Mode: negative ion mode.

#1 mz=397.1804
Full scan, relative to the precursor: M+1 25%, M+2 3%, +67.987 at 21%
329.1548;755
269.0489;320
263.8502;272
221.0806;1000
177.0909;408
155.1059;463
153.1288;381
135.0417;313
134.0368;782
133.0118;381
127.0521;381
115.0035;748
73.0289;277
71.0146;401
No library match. No formula scored well. RT 6.4 min. CE 15.

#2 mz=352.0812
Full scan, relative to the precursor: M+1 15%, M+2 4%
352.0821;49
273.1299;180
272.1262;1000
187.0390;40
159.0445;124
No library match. Formula candidates: C11H18N3O8S-, score 0.35. Neutral losses: SO3 to 272.1262. RT 6.4 min. CE 15.

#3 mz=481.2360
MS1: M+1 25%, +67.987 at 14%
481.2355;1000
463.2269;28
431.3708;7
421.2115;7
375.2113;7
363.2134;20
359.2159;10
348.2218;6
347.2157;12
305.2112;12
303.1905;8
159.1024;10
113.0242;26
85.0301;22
Tentative composition C25H35O9-. The selected precursor is its M+2 isotope peak. RT 6.4 min. CE 15.

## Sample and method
MS platform: Waters SYNAPT G2-S
